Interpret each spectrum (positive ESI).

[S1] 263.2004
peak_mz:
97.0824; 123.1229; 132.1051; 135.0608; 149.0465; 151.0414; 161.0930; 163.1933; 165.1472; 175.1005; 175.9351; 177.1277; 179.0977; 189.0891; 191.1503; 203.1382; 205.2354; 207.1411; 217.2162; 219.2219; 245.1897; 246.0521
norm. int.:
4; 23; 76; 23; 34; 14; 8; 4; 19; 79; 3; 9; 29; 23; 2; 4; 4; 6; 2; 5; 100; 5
Best ion formula, uncertain: C17H27O2+. Much of the strong signal is not assigned to this ion. Eluted at 20.6 min.

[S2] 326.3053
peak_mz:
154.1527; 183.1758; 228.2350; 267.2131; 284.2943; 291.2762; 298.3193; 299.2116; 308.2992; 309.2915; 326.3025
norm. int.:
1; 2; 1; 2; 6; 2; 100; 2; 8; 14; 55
Composition C20H40NO2+; not identified further. Much of the strong signal is not assigned to this ion. Eluted at 20.8 min.

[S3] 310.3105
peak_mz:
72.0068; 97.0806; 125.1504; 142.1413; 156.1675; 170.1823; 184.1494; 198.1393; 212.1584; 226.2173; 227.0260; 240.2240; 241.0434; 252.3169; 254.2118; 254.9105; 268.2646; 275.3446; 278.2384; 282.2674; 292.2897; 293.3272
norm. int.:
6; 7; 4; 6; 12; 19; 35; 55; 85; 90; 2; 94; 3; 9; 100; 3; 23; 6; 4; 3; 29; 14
Losses from the precursor: C3H6 to 268.2646. Low-mass fragments fit 72.0068 C2H2NO2+. No formula scored well. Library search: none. Eluted at 21.0 min.

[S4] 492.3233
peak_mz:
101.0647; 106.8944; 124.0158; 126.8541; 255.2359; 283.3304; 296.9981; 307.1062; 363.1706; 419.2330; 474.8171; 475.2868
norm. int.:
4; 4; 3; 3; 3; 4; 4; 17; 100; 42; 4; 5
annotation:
-; -; -; -; -; -; -; -; C20H28O4P+; C24H36O4P+ loss of C4H11N; -; -
C28H47NO4P+; most likely C28H43O4P as [M+NH4]+. No structure assigned. (p = 0.78). Eluted at 21.2 min.
Chance of each structure for C28H43O4P [M+NH4]+: bis(2,4-ditert-butylphenyl) hydrogen phosphate, CC(C)(C)c1ccc(OP(=O)(O)Oc2ccc(C(C)(C)C)cc2C(C)(C)C)c(C(C)(C)C)c1, p=44%; none of these, p=56%

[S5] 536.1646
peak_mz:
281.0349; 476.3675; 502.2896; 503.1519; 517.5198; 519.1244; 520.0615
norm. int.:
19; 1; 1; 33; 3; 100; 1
Likely siloxane background ion. This scan alone may not settle the call. (p = 0.93). Eluted at 20.4 min.

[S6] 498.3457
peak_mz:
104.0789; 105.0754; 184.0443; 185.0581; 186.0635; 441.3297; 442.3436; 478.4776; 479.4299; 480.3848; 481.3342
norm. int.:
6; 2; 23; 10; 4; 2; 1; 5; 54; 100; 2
Best ion formula, uncertain: C24H51NO7P+. The selected precursor is its M+2 isotope peak. Eluted at 20.7 min.

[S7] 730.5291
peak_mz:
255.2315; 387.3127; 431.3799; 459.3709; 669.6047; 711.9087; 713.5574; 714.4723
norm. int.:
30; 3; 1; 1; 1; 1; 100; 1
Composition C36H76NO13+; not identified further. This scan alone may not settle the call. Much of the strong signal is not assigned to this ion. Eluted at 20.4 min.

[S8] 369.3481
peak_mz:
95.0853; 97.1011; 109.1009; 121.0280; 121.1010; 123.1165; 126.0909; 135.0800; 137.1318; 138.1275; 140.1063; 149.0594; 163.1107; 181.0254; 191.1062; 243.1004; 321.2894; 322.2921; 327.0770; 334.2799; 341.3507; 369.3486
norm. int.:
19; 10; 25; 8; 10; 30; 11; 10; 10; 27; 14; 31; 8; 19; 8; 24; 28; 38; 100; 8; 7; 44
Low-mass fragments fit 138.1275 C9H16N+, 137.1318 C10H17+, 123.1165 C9H15+, 121.1010 C9H13+, 109.1009 C8H13+, 97.1011 C7H13+, 95.0853 C7H11+. No formula scored well. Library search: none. Eluted at 20.3 min.

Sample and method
Organism: Homo sapiens
Instrument: LTQ Orbitrap Velos
Method: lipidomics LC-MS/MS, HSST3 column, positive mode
Material: primary lung fibroblasts
Time: 36 h
Treatment: icMERS-CoV infection
Data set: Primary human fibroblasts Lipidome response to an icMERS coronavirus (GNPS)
